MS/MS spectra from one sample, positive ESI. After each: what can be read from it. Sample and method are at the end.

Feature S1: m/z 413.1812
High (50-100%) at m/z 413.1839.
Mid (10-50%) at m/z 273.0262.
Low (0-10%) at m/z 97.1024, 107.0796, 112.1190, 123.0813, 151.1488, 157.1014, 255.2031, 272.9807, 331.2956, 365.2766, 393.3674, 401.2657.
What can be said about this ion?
Ion formula probably C22H31NaO4P+. A better scan would help confirm this. It comes off at 444 s.

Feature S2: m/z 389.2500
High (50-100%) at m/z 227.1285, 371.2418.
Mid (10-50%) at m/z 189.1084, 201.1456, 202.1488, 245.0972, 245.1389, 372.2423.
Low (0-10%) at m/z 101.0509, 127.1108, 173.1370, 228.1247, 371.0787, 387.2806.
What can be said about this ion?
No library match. No formula scored well. Precursor loses H2O to 371.2418. It comes off at 331 s.

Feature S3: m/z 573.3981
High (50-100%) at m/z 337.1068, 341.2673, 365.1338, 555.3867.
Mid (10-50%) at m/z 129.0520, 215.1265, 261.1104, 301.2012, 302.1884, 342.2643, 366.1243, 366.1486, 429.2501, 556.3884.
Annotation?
Ion formula probably C31H57O9+. A better scan would help confirm this. It comes off at 451 s.

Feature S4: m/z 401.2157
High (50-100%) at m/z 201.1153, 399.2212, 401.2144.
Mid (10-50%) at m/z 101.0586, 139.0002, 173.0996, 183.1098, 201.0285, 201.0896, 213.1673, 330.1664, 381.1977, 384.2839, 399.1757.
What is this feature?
The ion is C20H33O8+. A better scan would help confirm this. Some main peaks are unassigned, so the spectrum may be mixed. It comes off at 303 s.

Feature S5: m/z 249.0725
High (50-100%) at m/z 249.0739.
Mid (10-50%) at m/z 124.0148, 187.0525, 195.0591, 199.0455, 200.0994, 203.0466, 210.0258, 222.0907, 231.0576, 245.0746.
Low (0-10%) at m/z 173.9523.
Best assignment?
Ion formula probably C11H14NaO5+. This ion alone may not settle the call. It comes off at 144 s.

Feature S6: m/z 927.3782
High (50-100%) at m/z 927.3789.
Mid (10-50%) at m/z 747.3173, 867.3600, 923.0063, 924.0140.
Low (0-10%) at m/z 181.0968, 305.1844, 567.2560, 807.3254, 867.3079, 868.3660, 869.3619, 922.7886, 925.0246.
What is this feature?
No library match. No formula scored well. Precursor loses C2H4O2 to 867.3600, C6H12O6 to 747.3173. It comes off at 317 s.

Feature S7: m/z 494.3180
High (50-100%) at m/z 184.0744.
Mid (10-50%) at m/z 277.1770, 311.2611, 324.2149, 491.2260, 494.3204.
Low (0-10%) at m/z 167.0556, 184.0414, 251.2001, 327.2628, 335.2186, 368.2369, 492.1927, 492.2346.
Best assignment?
Tentatively the lipid LPC 16:1 (C24H48NO7P, [M+H]+). It comes off at 321 s.
Assigned peaks: 494.3204 C24H49NO7P+ (precursor); 251.2001 C16H27O2+

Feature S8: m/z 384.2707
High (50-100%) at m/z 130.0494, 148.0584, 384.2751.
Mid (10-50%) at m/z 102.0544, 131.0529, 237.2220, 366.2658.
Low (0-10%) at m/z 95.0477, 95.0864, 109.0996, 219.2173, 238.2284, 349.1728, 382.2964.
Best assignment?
The ion is C21H38NO5+. Class: Carboxylic acids and derivatives. It comes off at 362 s.
Assigned peaks: 384.2751 C21H38NO5+ (precursor); 366.2658 C21H36NO4+ loss of H2O; 237.2220 C16H29O+ loss of C5H9NO4; 130.0494 C5H8NO3+; 109.0996 C8H13+; 102.0544 C4H8NO2+; 95.0864 C7H11+; 95.0477 C6H7O+

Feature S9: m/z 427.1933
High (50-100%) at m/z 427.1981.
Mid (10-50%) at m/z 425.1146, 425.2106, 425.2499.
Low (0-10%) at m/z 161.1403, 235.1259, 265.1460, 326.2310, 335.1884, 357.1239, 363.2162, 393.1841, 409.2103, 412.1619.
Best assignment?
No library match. No formula scored well. Fragments with one fitting formula: 161.1403 C6H17N4O+. It comes off at 233 s.

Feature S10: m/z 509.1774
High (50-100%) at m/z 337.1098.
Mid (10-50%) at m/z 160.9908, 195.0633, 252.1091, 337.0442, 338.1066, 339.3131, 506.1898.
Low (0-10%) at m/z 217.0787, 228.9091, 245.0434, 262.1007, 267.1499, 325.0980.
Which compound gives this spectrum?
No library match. Formula candidates: C20H33N2O11S+ 0.09. It comes off at 105 s.

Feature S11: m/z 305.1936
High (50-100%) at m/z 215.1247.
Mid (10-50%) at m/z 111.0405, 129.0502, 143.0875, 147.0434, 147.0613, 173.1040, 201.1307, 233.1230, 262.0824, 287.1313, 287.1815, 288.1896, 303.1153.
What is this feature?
Ion formula probably C15H29O6+. A better scan would help confirm this. Some main peaks are unassigned, so the spectrum may be mixed. It comes off at 219 s.

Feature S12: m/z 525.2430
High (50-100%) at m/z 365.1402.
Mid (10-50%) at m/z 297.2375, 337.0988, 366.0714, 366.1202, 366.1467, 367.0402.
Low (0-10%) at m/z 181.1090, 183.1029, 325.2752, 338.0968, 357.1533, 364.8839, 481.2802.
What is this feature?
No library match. No formula scored well. It comes off at 79 s.

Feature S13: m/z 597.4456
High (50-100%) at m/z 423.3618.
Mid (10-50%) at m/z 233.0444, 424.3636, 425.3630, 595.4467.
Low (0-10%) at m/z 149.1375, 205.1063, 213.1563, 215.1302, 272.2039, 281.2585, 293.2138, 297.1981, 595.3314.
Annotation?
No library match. Formula candidates: C33H61N2O7+ 0.16. It comes off at 513 s.

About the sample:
Source: Homo sapiens
Mass spectrometer: maXis
Run details: material: skin swab; extract: 80% methanol; treatment: decomposition of donor body outdoors; method: reverse phase C18, positive ESI, maXis II; clinical group: deceased
Title: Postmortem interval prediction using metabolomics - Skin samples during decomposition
